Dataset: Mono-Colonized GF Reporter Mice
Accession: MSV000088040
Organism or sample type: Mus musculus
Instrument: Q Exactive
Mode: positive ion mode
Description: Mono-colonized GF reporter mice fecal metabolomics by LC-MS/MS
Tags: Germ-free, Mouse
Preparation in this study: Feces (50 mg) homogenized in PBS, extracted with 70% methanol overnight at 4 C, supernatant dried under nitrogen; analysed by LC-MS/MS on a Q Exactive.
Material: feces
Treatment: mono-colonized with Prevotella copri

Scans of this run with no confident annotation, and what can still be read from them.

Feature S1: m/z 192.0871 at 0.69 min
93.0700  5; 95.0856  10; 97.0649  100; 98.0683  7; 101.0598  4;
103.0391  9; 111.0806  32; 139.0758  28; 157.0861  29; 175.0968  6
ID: Fragments with one fitting formula: 103.0391 C4H7O3+. Candidate ion formulas, none certain: C7H14NO5+ (score 0.26, explains 56%).

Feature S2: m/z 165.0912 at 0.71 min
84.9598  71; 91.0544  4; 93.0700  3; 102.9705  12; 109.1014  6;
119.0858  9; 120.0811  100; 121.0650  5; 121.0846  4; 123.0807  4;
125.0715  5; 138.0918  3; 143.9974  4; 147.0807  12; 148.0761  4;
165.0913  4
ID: Mass differences fit H2O to 147.0807. Fragments with one fitting formula: 121.0650 C8H9O+, 120.0811 C8H10N+, 119.0858 C9H11+, 109.1014 C8H13+.

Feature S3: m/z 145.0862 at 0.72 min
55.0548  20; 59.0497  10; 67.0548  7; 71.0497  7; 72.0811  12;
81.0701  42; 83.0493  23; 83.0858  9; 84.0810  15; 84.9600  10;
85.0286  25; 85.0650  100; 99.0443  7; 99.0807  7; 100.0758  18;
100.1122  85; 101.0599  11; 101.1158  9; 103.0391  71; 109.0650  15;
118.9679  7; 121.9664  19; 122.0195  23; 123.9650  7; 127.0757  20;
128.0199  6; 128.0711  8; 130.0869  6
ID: Mass differences fit H2O to 127.0757, C3H6 to 103.0391, C2H4O2 to 85.0650, CH2O2 + H2O to 81.0701. Fragments with one fitting formula: 127.0757 C7H11O2+, 103.0391 C4H7O3+, 101.0599 C5H9O2+, 100.0758 C5H10NO+, 99.0807 C6H11O+, 99.0443 C5H7O2+, 85.0650 C5H9O+, 85.0286 C4H5O2+, 84.0810 C5H10N+, 83.0858 C6H11+, 83.0493 C5H7O+, 81.0701 C6H9+, 72.0811 C4H10N+, 71.0497 C4H7O+, 67.0548 C5H7+, 59.0497 C3H7O+, 55.0548 C4H7+.

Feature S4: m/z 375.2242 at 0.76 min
70.0292  4 (C3H4NO+); 70.0655  5 (C4H8N+); 72.0812  5 (C4H10N+); 84.0446  5 (C4H6NO+); 84.0809  100 (C5H10N+);
85.0842  9; 86.0966  60 (C5H12N+); 101.1075  5 (C5H13N2+); 102.0552  6 (C4H8NO2+); 116.0708  5 (C5H10NO2+);
129.1025  48 (C6H13N2O+); 130.0503  9 (C5H8NO3+); 130.0868  4; 142.0865  4; 143.1184  8 (C7H15N2O+);
148.0606  17 (C5H10NO4+); 155.1183  5 (C8H15N2O+); 183.1136  8 (C9H15N2O2+ loss of C7H16N2O4); 184.0976  4; 201.1239  90 (C9H17N2O3+ loss of C7H14N2O3);
215.1399  6 (C10H19N2O3+ loss of C6H12N2O3); 226.1191  5 (C10H16N3O3+ loss of C6H15NO3); 227.1028  7 (C10H15N2O4+ loss of C6H16N2O2); 229.1185  19 (C10H17N2O4+ loss of C6H14N2O2); 244.1292  4;
262.1402  4 (C10H20N3O5+ loss of C6H11NO); 280.0905  10; 375.2239  23 (C16H31N4O6+ (precursor))
ID: Tentatively Lys-Ile-Asp, CCC(C)C(NC(=O)C(N)CCCCN)C(=O)NC(CC(=O)O)C(=O)O or a related isomer (C16H30N4O6, [M+H]+). Confidence 0.52.

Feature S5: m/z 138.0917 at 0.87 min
54.9474  3; 55.9349  2; 67.0546  2 (C5H7+ loss of C3H5NO); 70.9421  4; 79.0544  2 (C6H7+ loss of C2H5NO);
81.0701  2 (C6H9+ loss of C2H3NO); 82.0653  2 (C5H8N+ loss of C3H4O); 88.9524  3; 91.0542  2 (C7H7+ loss of CH5NO); 93.0701  5 (C7H9+ loss of CH3NO);
95.0492  2 (C6H7O+ loss of C2H5N); 95.0604  4; 95.0856  2 (C7H11+ loss of HNCO); 96.0444  3 (C5H6NO+ loss of C3H6); 97.0650  8 (C6H9O+ loss of C2H3N);
98.0602  3 (C5H8NO+ loss of C3H4); 109.0650  2 (C7H9O+ loss of CH3N); 110.0602  3 (C6H8NO+ loss of C2H4); 111.0807  4 (C7H11O+ loss of HCN); 111.9685  14;
113.9639  3; 116.9662  2; 116.9721  2; 120.0447  2; 121.0651  3 (C8H9O+ loss of NH3);
128.9510  2; 129.9793  4; 138.0917  100 (C8H12NO+ (precursor))
ID: Ion formula C8H12NO+; adduct and structure open. This scan alone may not settle the call. Confidence 0.97.

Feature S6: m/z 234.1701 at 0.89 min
72.0811  34; 85.0285  74 (C4H5O2+ loss of C7H19NO2); 95.0492  35 (C6H7O+ loss of C5H17NO3); 97.0649  100 (C6H9O+ loss of C5H15NO3); 109.0651  42 (C7H9O+ loss of C4H15NO3);
111.0442  77 (C6H7O2+ loss of C5H17NO2); 111.0806  55 (C7H11O+ loss of C4H13NO3); 113.0599  32 (C6H9O2+ loss of C5H15NO2); 122.0966  28; 125.0601  18 (C7H9O2+ loss of C4H15NO2);
127.0756  19 (C7H11O2+ loss of C4H13NO2); 139.0757  35 (C8H11O2+ loss of C3H13NO2); 141.0550  21; 143.0706  31; 153.0547  25;
153.0912  25 (C9H13O2+ loss of C2H11NO2); 155.0705  30; 171.0654  23; 171.1017  26 (C9H15O3+ loss of C2H9NO); 181.0497  28;
181.0861  31; 183.1019  16; 188.0923  20; 193.9304  45; 199.0606  24;
199.0970  24; 201.0764  52; 211.9408  24
ID: Ion formula probably C11H24NO4+. Confidence 0.88.

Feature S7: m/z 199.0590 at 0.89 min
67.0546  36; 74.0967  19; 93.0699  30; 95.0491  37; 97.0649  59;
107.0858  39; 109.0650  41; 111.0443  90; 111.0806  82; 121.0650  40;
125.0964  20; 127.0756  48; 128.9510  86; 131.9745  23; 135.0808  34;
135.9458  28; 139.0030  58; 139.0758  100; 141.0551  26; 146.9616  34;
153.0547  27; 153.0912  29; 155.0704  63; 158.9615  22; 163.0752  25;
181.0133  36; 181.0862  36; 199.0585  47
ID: Mass differences fit CH2O2 to 153.0547. Fragments with one fitting formula: 155.0704 C8H11O3+, 141.0551 C7H9O3+, 127.0756 C7H11O2+, 121.0650 C8H9O+, 111.0806 C7H11O+, 111.0443 C6H7O2+, 109.0650 C7H9O+, 97.0649 C6H9O+, 93.0699 C7H9+, 67.0546 C5H7+.

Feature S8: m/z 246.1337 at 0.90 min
70.0291  35 (C3H4NO+ loss of C8H16O4); 74.0240  16 (C2H4NO2+ loss of C9H16O3); 86.0966  100 (C5H12N+ loss of C6H8O5); 88.0394  4 (C3H6NO2+ loss of C8H14O3); 132.1023  37 (C6H14NO2+ loss of C5H6O3);
155.1181  7; 184.0972  4; 201.1239  62; 202.1274  4
ID: Ion C11H20NO5+, likely [M+H]+ of C11H19NO5; structure open. Class: Carboxylic acids and derivatives. Confidence 0.74.
Structure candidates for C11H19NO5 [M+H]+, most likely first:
2-(4-carboxybutanoylamino)-4-methylpentanoic acid, CC(C)CC(NC(=O)CCCC(=O)O)C(=O)O (46%)
not listed (54%)
